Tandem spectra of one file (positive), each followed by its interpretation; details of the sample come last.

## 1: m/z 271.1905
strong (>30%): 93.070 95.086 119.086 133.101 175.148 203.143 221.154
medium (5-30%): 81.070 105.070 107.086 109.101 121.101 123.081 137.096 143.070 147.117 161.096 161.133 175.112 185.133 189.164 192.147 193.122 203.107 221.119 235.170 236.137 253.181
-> Ion C15H27O4+, likely [M+H]+ of C15H26O4; structure open. This scan alone may not settle the call. RT 470 s.
Peak assignments: m/z 253.181 C15H25O3+ (H2O lost); m/z 235.170 C15H23O2+ (2 H2O lost); m/z 221.154 C14H21O2+ (CH6O2 lost); m/z 203.143 C14H19O+ (CH8O3 lost); m/z 193.122 C12H17O2+ (C3H10O2 lost); m/z 189.164 C14H21+ (CH6O4 lost); m/z 185.133 C14H17+ (CH10O4 lost); m/z 175.148 C13H19+ (C2H8O4 lost); m/z 175.112 C12H15O+ (C3H12O3 lost); m/z 161.133 C12H17+ (C3H10O4 lost); m/z 147.117 C11H15+ (C4H12O4 lost); m/z 143.070 C7H11O3+ (C8H16O lost); m/z 137.096 C9H13O+ (C6H14O3 lost); m/z 133.101 C10H13+ (C5H14O4 lost); m/z 123.081 C8H11O+ (C7H16O3 lost); m/z 121.101 C9H13+ (C6H14O4 lost); m/z 119.086 C9H11+ (C6H16O4 lost); m/z 109.101 C8H13+ (C7H14O4 lost); m/z 107.086 C8H11+ (C7H16O4 lost); m/z 105.070 C8H9+ (C7H18O4 lost); m/z 95.086 C7H11+ (C8H16O4 lost); m/z 93.070 C7H9+ (C8H18O4 lost); m/z 81.070 C6H9+ (C9H18O4 lost)

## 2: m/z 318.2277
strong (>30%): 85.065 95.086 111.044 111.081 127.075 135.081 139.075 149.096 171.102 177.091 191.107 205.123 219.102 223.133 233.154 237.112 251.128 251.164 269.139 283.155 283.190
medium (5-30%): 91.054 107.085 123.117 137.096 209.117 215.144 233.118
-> Tentative composition C16H32NO5+. This ion alone may not settle the call. RT 441 s.
Peak assignments: m/z 283.190 C16H27O4+ (H2O + NH3 lost); m/z 251.164 C15H23O3+ (CH9NO2 lost); m/z 233.154 C15H21O2+ (CH11NO3 lost); m/z 223.133 C13H19O3+ (C3H13NO2 lost); m/z 205.123 C13H17O2+ (C3H15NO3 lost); m/z 171.102 C9H15O3+ (C7H17NO2 lost); m/z 149.096 C10H13O+ (C6H19NO4 lost); m/z 139.075 C8H11O2+ (C8H21NO3 lost); m/z 137.096 C9H13O+ (C7H19NO4 lost); m/z 135.081 C9H11O+ (C7H21NO4 lost); m/z 127.075 C7H11O2+ (C9H21NO3 lost); m/z 123.117 C9H15+ (C7H17NO5 lost); m/z 111.081 C7H11O+; m/z 111.044 C6H7O2+; m/z 107.085 C8H11+; m/z 95.086 C7H11+; m/z 91.054 C7H7+; m/z 85.065 C5H9O+

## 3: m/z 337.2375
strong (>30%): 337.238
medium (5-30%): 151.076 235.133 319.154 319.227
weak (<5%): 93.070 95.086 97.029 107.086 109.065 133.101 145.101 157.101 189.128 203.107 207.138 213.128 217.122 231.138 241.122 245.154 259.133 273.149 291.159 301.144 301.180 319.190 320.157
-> Tentatively PGB1, CCCCCC(O)C=CC1=C(CCCCCCC(=O)O)C(=O)CC1 or a related isomer (C20H32O4, [M+H]+). RT 427 s.
Candidates for C20H32O4 [M+H]+, with the chance of each: PGB1, CCCCCC(O)C=CC1=C(CCCCCCC(=O)O)C(=O)CC1, p=13%; not listed, p=87%
Peak assignments: m/z 337.238 C20H33O4+ precursor; m/z 319.227 C20H31O3+ (H2O lost); m/z 235.133 C14H19O3+ (C6H14O lost); m/z 207.138 C13H19O2+ (C7H14O2 lost); m/z 189.128 C13H17O+ (C7H16O3 lost); m/z 157.101 C12H13+ (C8H20O4 lost); m/z 151.076 C9H11O2+ (C11H22O2 lost); m/z 145.101 C11H13+ (C9H20O4 lost); m/z 133.101 C10H13+; m/z 109.065 C7H9O+; m/z 107.086 C8H11+; m/z 97.029 C5H5O2+; m/z 95.086 C7H11+; m/z 93.070 C7H9+

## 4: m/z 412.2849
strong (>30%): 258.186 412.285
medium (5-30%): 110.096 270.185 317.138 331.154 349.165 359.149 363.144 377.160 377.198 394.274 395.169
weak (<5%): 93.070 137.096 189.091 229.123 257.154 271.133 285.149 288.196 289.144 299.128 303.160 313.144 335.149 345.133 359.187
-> Ion formula C26H38NO3+; adduct and structure open. RT 379 s.

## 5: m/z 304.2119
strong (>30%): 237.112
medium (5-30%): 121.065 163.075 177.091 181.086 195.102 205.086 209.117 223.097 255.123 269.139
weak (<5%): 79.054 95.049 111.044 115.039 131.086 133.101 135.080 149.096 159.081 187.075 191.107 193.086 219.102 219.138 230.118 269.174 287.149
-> Ion formula C15H30NO5+; adduct and structure open. This ion alone may not settle the call. Some main peaks are unassigned, so the spectrum may be mixed. RT 399 s.

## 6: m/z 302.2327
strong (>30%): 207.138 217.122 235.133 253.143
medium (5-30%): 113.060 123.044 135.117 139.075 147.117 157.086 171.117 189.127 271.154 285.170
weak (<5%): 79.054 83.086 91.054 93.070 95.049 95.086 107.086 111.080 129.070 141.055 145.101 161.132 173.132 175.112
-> Ion formula C16H32NO4+; adduct and structure open. This scan alone may not settle the call. Some main peaks are unassigned, so the spectrum may be mixed. RT 463 s.

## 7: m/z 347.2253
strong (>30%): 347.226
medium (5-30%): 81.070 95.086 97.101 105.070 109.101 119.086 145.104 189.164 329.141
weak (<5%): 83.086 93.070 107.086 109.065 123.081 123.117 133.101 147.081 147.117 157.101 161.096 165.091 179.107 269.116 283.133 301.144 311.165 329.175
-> Candidate ion formulas, none certain: C18H35O4S+, score 0.36. By mass alone: 157.101 C12H13+, 147.117 C11H15+, 133.101 C10H13+, 123.117 C9H15+, 123.081 C8H11O+, 119.086 C9H11+, 109.101 C8H13+, 109.065 C7H9O+, 107.086 C8H11+, 105.070 C8H9+, 97.101 C7H13+, 95.086 C7H11+, 93.070 C7H9+, 83.086 C6H11+, 81.070 C6H9+. RT 360 s.

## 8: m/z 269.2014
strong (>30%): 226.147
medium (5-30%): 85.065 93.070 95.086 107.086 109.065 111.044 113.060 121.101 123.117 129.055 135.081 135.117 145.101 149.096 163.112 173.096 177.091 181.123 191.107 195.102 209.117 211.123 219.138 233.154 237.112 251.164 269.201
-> Tentative composition C18H25N2+. RT 381 s.
Peak assignments: m/z 269.201 C18H25N2+ precursor; m/z 226.147 C15H18N2+•; m/z 211.123 C14H15N2+ (C4H10 lost); m/z 145.101 C11H13+ (C7H12N2 lost); m/z 135.117 C10H15+ (C8H10N2 lost); m/z 123.117 C9H15+ (C9H10N2 lost); m/z 121.101 C9H13+ (C9H12N2 lost); m/z 107.086 C8H11+ (C10H14N2 lost); m/z 95.086 C7H11+ (C11H14N2 lost); m/z 93.070 C7H9+ (C11H16N2 lost)

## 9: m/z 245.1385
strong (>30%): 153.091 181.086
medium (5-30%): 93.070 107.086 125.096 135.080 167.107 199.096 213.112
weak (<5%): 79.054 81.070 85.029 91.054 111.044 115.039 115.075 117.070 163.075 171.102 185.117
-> Tentatively dimethyl 4-oxodecanedioate, COC(=O)CCCCCC(=O)CCC(=O)OC or a related isomer (C12H20O5, [M+H]+). RT 430 s.
Candidates for C12H20O5 [M+H]+, with the chance of each: dimethyl 4-oxodecanedioate, COC(=O)CCCCCC(=O)CCC(=O)OC, p=38%; dimethyl 5-oxodecanedioate, COC(=O)CCCCC(=O)CCCC(=O)OC, p=4%; dimethyl 2-(3-oxobutyl)hexanedioate, COC(=O)CCCC(CCC(C)=O)C(=O)OC, p=3%; not listed, p=55%
Peak assignments: m/z 213.112 C11H17O4+ (CH4O lost); m/z 199.096 C10H15O4+ (C2H6O lost); m/z 181.086 C10H13O3+ (C2H8O2 lost); m/z 167.107 C10H15O2+ (C2H6O3 lost); m/z 153.091 C9H13O2+ (C3H8O3 lost); m/z 135.080 C9H11O+ (C3H10O4 lost); m/z 125.096 C8H13O+ (C4H8O4 lost); m/z 107.086 C8H11+ (C4H10O5 lost); m/z 93.070 C7H9+ (C5H12O5 lost)

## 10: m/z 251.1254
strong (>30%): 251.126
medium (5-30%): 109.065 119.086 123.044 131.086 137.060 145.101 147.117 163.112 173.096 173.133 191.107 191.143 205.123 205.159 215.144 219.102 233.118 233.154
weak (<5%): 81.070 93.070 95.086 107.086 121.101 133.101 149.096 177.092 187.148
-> Ion C12H20NaO4+, likely [M+Na]+ of C12H20O4; structure open. RT 474 s.
Peak assignments: m/z 251.126 C12H20NaO4+ precursor; m/z 191.107 C12H15O2+ (H5NaO2 lost); m/z 177.092 C11H13O2+ (CH7NaO2 lost); m/z 173.096 C12H13O+ (H7NaO3 lost); m/z 163.112 C11H15O+ (CH5NaO3 lost); m/z 149.096 C10H13O+ (C2H7NaO3 lost); m/z 147.117 C11H15+ (CH5NaO4 lost); m/z 145.101 C11H13+ (CH7NaO4 lost); m/z 137.060 C8H9O2+ (C4H11NaO2 lost); m/z 133.101 C10H13+ (C2H7NaO4 lost); m/z 131.086 C10H11+ (C2H9NaO4 lost); m/z 123.044 C7H7O2+ (C5H13NaO2 lost); m/z 121.101 C9H13+ (C3H7NaO4 lost); m/z 119.086 C9H11+ (C3H9NaO4 lost); m/z 109.065 C7H9O+ (C5H11NaO3 lost); m/z 107.086 C8H11+ (C4H9NaO4 lost); m/z 95.086 C7H11+ (C5H9NaO4 lost); m/z 93.070 C7H9+ (C5H11NaO4 lost); m/z 81.070 C6H9+ (C6H11NaO4 lost)

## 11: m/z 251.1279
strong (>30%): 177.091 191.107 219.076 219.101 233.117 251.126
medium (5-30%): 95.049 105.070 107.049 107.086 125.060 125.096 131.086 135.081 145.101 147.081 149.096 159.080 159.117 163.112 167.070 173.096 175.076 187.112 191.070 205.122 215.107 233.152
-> Neutral losses: H2O to 233.117, CH4O to 219.101, CH2O2 to 205.122, C2H4O2 to 191.107. By mass alone: 167.070 C9H11O3+, 163.112 C11H15O+, 159.117 C12H15+, 149.096 C10H13O+, 145.101 C11H13+, 135.081 C9H11O+, 131.086 C10H11+, 125.096 C8H13O+, 125.060 C7H9O2+, 107.086 C8H11+, 107.049 C7H7O+, 105.070 C8H9+, 95.049 C6H7O+. RT 343 s.

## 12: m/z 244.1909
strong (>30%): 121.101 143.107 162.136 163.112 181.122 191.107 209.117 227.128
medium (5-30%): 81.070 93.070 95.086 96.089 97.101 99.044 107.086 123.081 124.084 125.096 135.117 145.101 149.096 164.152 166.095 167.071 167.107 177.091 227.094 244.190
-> Ion C13H26NO3+, likely [M+NH4]+ of C13H22O3; structure open. This scan alone may not settle the call. RT 358 s.
Peak assignments: m/z 244.190 C13H26NO3+ precursor; m/z 181.122 C11H17O2+ (C2H9NO lost); m/z 167.107 C10H15O2+ (C3H11NO lost); m/z 163.112 C11H15O+ (C2H11NO2 lost); m/z 149.096 C10H13O+ (C3H13NO2 lost); m/z 145.101 C11H13+ (C2H13NO3 lost); m/z 143.107 C8H15O2+ (C5H11NO lost); m/z 135.117 C10H15+ (C3H11NO3 lost); m/z 125.096 C8H13O+ (C5H13NO2 lost); m/z 123.081 C8H11O+ (C5H15NO2 lost); m/z 121.101 C9H13+ (C4H13NO3 lost); m/z 107.086 C8H11+ (C5H15NO3 lost); m/z 99.044 C5H7O2+ (C8H19NO lost); m/z 97.101 C7H13+ (C6H13NO3 lost); m/z 95.086 C7H11+ (C6H15NO3 lost); m/z 93.070 C7H9+ (C6H17NO3 lost); m/z 81.070 C6H9+ (C7H17NO3 lost)

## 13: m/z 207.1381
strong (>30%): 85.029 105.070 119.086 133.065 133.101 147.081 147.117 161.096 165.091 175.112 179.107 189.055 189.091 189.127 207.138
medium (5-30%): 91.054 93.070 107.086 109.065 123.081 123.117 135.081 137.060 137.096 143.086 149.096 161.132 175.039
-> Ion formula C13H19O2+; adduct and structure open. RT 352 s.
Peak assignments: m/z 207.138 C13H19O2+ precursor; m/z 189.127 C13H17O+ (H2O lost); m/z 179.107 C11H15O2+ (C2H4 lost); m/z 175.112 C12H15O+ (CH4O lost); m/z 165.091 C10H13O2+ (C3H6 lost); m/z 161.132 C12H17+ (CH2O2 lost); m/z 161.096 C11H13O+ (C2H6O lost); m/z 149.096 C10H13O+ (C3H6O lost); m/z 147.117 C11H15+ (C2H4O2 lost); m/z 147.081 C10H11O+ (C3H8O lost); m/z 143.086 C11H11+ (C2H8O2 lost); m/z 137.096 C9H13O+ (C4H6O lost); m/z 137.060 C8H9O2+ (C5H10 lost); m/z 135.081 C9H11O+ (C4H8O lost); m/z 133.101 C10H13+ (C3H6O2 lost); m/z 133.065 C9H9O+ (C4H10O lost); m/z 123.117 C9H15+ (C4H4O2 lost); m/z 123.081 C8H11O+ (C5H8O lost); m/z 119.086 C9H11+ (C4H8O2 lost); m/z 109.065 C7H9O+ (C6H10O lost); m/z 107.086 C8H11+ (C5H8O2 lost); m/z 105.070 C8H9+ (C5H10O2 lost); m/z 93.070 C7H9+ (C6H10O2 lost); m/z 91.054 C7H7+ (C6H12O2 lost); m/z 85.029 C4H5O2+ (C9H14 lost)

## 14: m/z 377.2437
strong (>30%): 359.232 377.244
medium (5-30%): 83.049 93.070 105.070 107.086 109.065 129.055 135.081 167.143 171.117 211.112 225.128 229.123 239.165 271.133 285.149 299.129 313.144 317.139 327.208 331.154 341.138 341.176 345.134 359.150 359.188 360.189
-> Ion formula C21H33N2O4+; adduct and structure open. This scan alone may not settle the call. RT 361 s.

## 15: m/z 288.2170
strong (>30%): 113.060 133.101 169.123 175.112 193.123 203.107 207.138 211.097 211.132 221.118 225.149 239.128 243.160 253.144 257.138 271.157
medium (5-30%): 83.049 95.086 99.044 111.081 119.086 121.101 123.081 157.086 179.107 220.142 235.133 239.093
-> Tentative composition C15H30NO4+. RT 434 s.
Peak assignments: m/z 243.160 C13H23O4+ (C2H7N lost); m/z 225.149 C13H21O3+ (C2H9NO lost); m/z 211.132 C12H19O3+ (C3H11NO lost); m/z 207.138 C13H19O2+ (C2H11NO2 lost); m/z 193.123 C12H17O2+ (C3H13NO2 lost); m/z 175.112 C12H15O+ (C3H15NO3 lost); m/z 169.123 C10H17O2+ (C5H13NO2 lost); m/z 157.086 C8H13O3+ (C7H17NO lost); m/z 133.101 C10H13+ (C5H17NO4 lost); m/z 123.081 C8H11O+ (C7H19NO3 lost); m/z 121.101 C9H13+ (C6H17NO4 lost); m/z 119.086 C9H11+ (C6H19NO4 lost); m/z 113.060 C6H9O2+ (C9H21NO2 lost); m/z 111.081 C7H11O+ (C8H19NO3 lost); m/z 99.044 C5H7O2+ (C10H23NO2 lost); m/z 95.086 C7H11+ (C8H19NO4 lost); m/z 83.049 C5H7O+

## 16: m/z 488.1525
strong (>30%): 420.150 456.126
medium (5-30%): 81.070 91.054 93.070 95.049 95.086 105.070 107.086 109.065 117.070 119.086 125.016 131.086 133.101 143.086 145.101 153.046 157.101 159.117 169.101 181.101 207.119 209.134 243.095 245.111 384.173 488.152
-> Neutral losses: CH4O to 456.126. By mass alone: 169.101 C13H13+, 159.117 C12H15+, 157.101 C12H13+, 145.101 C11H13+, 143.086 C11H11+, 133.101 C10H13+, 131.086 C10H11+, 119.086 C9H11+, 117.070 C9H9+, 109.065 C7H9O+, 107.086 C8H11+, 105.070 C8H9+, 95.086 C7H11+, 95.049 C6H7O+, 93.070 C7H9+, 91.054 C7H7+, 81.070 C6H9+. RT 477 s.

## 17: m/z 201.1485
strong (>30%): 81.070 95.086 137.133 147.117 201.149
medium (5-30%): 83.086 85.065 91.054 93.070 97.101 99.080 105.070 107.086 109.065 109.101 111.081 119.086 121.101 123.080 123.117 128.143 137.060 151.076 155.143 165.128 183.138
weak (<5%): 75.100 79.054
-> Ion C11H21O3+, likely [M+H]+ of C11H20O3; structure open. RT 444 s.
Candidates for C11H20O3 [M+H]+, with the chance of each: 9-acetyl pelargonic acid, CC(=O)CCCCCCCCC(=O)O, p=27%; not listed, p=73%
Peak assignments: m/z 201.149 C11H21O3+ precursor; m/z 183.138 C11H19O2+ (H2O lost); m/z 165.128 C11H17O+ (2 H2O lost); m/z 155.143 C10H19O+ (CH2O2 lost); m/z 147.117 C11H15+ (3 H2O lost); m/z 137.133 C10H17+ (CH2O2 + H2O lost); m/z 123.117 C9H15+ (C2H6O3 lost); m/z 123.080 C8H11O+ (C3H10O2 lost); m/z 121.101 C9H13+ (C2H8O3 lost); m/z 119.086 C9H11+ (C2H10O3 lost); m/z 111.081 C7H11O+ (C4H10O2 lost); m/z 109.101 C8H13+ (C3H8O3 lost); m/z 109.065 C7H9O+ (C4H12O2 lost); m/z 107.086 C8H11+ (C3H10O3 lost); m/z 105.070 C8H9+ (C3H12O3 lost); m/z 99.080 C6H11O+ (C5H10O2 lost); m/z 97.101 C7H13+ (C4H8O3 lost); m/z 95.086 C7H11+ (C4H10O3 lost); m/z 93.070 C7H9+ (C4H12O3 lost); m/z 91.054 C7H7+ (C4H14O3 lost); m/z 85.065 C5H9O+ (C6H12O2 lost); m/z 83.086 C6H11+ (C5H10O3 lost); m/z 81.070 C6H9+ (C5H12O3 lost); m/z 79.054 C6H7+ (C5H14O3 lost)

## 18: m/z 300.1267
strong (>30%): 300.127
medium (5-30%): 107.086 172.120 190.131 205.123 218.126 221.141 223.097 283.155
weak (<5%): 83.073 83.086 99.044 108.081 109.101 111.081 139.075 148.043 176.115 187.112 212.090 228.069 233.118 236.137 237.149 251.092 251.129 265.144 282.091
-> By mass alone: 111.081 C7H11O+, 109.101 C8H13+, 108.081 C7H10N+, 107.086 C8H11+, 99.044 C5H7O2+, 83.086 C6H11+. RT 450 s.

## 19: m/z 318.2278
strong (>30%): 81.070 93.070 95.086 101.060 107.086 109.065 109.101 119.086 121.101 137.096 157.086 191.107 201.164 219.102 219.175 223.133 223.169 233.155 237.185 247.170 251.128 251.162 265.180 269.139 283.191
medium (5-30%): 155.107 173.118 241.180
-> Tentative composition C16H32NO5+. RT 475 s.
Peak assignments: m/z 283.191 C16H27O4+ (H2O + NH3 lost); m/z 265.180 C16H25O3+ (2 H2O + NH3 lost); m/z 247.170 C16H23O2+ (H9NO3 lost); m/z 241.180 C14H25O3+ (C2H7NO2 lost); m/z 237.185 C15H25O2+ (CH7NO3 lost); m/z 233.155 C15H21O2+ (CH11NO3 lost); m/z 223.169 C14H23O2+ (C2H9NO3 lost); m/z 223.133 C13H19O3+ (C3H13NO2 lost); m/z 219.175 C15H23O+ (CH9NO4 lost); m/z 201.164 C15H21+ (CH11NO5 lost); m/z 173.118 C9H17O3+ (C7H15NO2 lost); m/z 157.086 C8H13O3+ (C8H19NO2 lost); m/z 155.107 C9H15O2+ (C7H17NO3 lost); m/z 137.096 C9H13O+ (C7H19NO4 lost); m/z 121.101 C9H13+ (C7H19NO5 lost); m/z 119.086 C9H11+ (C7H21NO5 lost); m/z 109.101 C8H13+; m/z 109.065 C7H9O+; m/z 107.086 C8H11+; m/z 101.060 C5H9O2+; m/z 95.086 C7H11+; m/z 93.070 C7H9+; m/z 81.070 C6H9+

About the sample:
Source given for the study: Ocean Environmental Samples
MS platform: Q Exactive
Study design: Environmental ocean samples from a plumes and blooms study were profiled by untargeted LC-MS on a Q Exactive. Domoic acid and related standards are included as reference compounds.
Sample metadata: method: Q Exactive LC-MS
Dataset: 220420 PlumesBlooms EnvMetabOrbi
Tags: Ocean
